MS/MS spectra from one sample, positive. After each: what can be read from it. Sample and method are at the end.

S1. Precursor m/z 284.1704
strong (>30%): 117.0546 [C5H9O3+]
medium (5-30%): 89.0598 [C4H9O2+] 133.0859 [C6H13O3+] 161.0809 267.1437 [C11H23O7+ (loss of NH3)]
What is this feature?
Tentatively COC(=O)COCCOCCOCCOCCO (C11H22O7, [M+NH4]+). Likely class: Carboxylic acids and derivatives. It comes off at 199 s.
Possible structures for C11H22O7 [M+NH4]+ (probability): COC(=O)COCCOCCOCCOCCO (69%); none of these (31%)

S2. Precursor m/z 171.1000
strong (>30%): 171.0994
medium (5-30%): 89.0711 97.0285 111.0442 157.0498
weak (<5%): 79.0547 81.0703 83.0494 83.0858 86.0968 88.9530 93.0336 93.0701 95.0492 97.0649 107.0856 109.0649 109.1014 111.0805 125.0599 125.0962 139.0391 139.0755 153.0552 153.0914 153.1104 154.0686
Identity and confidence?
Low-mass fragments fit 125.0962 C8H13O+, 125.0599 C7H9O2+, 111.0805 C7H11O+, 111.0442 C6H7O2+, 107.0856 C8H11+, 97.0649 C6H9O+, 97.0285 C5H5O2+, 95.0492 C6H7O+, 93.0701 C7H9+, 83.0858 C6H11+, 83.0494 C5H7O+, 81.0703 C6H9+. No formula scored well. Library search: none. It comes off at 194 s.

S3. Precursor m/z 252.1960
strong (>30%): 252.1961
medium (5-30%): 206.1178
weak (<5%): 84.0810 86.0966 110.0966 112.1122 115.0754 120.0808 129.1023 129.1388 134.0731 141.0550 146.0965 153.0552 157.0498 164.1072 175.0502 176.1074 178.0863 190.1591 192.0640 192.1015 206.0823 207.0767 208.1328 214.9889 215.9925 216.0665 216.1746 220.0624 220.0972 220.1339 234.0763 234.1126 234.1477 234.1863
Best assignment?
Composition C15H26NO2+; not identified further. This scan alone may not settle the call. It comes off at 196 s.

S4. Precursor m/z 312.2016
strong (>30%): 117.0547 [C5H9O3+] 267.1442 [C11H23O7+ (loss of C2H7N)]
medium (5-30%): 84.0446 84.0810 86.0966 89.0599 [C4H9O2+] 120.0810 129.1024 133.0861 [C6H13O3+] 161.0815 [C7H13O4+] 220.0968 276.1239 280.1216 294.0981 294.1346 294.2038 295.1272
weak (<5%): 87.0442 90.0550 99.0442 [C5H7O2+] 101.0600 [C5H9O2+] 102.0552 119.9938 121.0856 136.0763 140.0708 177.1127 234.1136 248.0934 252.1207 262.0722 262.1056 266.1405 294.1713
What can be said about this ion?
Likely formula C13H26O7 ([M+NH4]+, ion C13H30NO7+). It comes off at 200 s.

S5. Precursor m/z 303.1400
strong (>30%): 303.1372 [C13H23N2O4S+ precursor]
medium (5-30%): 88.0217 [C3H6NS+] 99.0554 [C4H7N2O+] 103.0213 [C4H7OS+] 142.0865 [C7H12NO2+] 144.1021 [C7H14NO2+] 159.0589 [C6H11N2OS+] 175.0539 [C6H11N2O2S+] 184.0971 [C9H14NO3+] 201.0695 [C8H13N2O2S+]
weak (<5%): 84.0447 [C4H6NO+] 84.0810 [C5H10N+] 85.0651 [C5H9O+] 86.0965 [C5H12N+] 99.0452 110.0715 113.0598 114.0373 [C5H8NS+] 120.0811 [C8H10N+] 121.0648 [C8H9O+] 124.0759 [C7H10NO+] 129.1023 [C6H13N2O+] 130.0865 [C6H12NO2+] 132.0480 [C5H10NOS+] 141.0654 [C6H9N2O2+] 149.0601 [C9H9O2+] 155.1177 [C8H15N2O+] 163.0758 [C10H11O2+] 166.0862 [C9H12NO2+] 174.0586 [C7H12NO2S+] 191.0700 [C11H11O3+] 203.0814 243.1153 261.1268 [C11H21N2O3S+ (loss of C2H2O)] 285.1251 285.1839
What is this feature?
Likely formula C13H22N2O4S ([M+H]+, ion C13H23N2O4S+). It comes off at 192 s.

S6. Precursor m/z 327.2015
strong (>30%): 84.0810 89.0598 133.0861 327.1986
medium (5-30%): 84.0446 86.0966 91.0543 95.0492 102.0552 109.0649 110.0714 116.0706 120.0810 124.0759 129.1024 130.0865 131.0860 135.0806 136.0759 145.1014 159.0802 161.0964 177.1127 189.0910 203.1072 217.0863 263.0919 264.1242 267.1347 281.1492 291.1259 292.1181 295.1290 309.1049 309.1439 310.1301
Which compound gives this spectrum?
Low-mass fragments fit 136.0759 C8H10NO+, 133.0861 C6H13O3+, 130.0865 C6H12NO2+, 129.1024 C6H13N2O+, 124.0759 C7H10NO+, 120.0810 C8H10N+, 116.0706 C5H10NO2+, 110.0714 C5H8N3+, 109.0649 C7H9O+, 102.0552 C4H8NO2+, 95.0492 C6H7O+, 91.0543 C7H7+, 89.0598 C4H9O2+, 86.0966 C5H12N+, 84.0810 C5H10N+, 84.0446 C4H6NO+. Often a marker: 133.0861 (polyethylene glycol unit), 120.0810 (phenylalanine immonium), 110.0714 (histidine immonium); isomers are possible. No formula scored well. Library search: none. It comes off at 199 s.

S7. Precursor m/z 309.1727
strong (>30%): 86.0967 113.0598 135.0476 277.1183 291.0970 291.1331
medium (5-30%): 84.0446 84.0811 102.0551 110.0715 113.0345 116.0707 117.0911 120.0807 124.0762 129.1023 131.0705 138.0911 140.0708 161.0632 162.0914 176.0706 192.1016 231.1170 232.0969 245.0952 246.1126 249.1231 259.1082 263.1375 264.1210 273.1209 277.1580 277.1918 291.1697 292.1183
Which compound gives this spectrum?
Likely calcium adduct ion: CaC14H27N3O2+. It comes off at 198 s.

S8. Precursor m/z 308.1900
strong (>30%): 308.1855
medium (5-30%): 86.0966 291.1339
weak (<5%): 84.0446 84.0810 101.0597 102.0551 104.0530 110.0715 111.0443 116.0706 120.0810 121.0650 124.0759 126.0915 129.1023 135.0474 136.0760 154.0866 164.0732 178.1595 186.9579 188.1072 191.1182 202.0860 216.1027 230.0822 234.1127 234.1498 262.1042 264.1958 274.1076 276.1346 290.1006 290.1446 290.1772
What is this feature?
Low-mass fragments fit 120.0810 C8H10N+, 116.0706 C5H10NO2+, 110.0715 C5H8N3+, 102.0551 C4H8NO2+, 101.0597 C5H9O2+, 86.0966 C5H12N+, 84.0810 C5H10N+, 84.0446 C4H6NO+. Often a marker: 120.0810 (phenylalanine immonium), 110.0715 (histidine immonium), 86.0966 (leucine or isoleucine immonium); isomers are possible. No formula scored well. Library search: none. It comes off at 196 s.

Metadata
Source given for the study: environmental samples
Instrument: Q Exactive
Sample: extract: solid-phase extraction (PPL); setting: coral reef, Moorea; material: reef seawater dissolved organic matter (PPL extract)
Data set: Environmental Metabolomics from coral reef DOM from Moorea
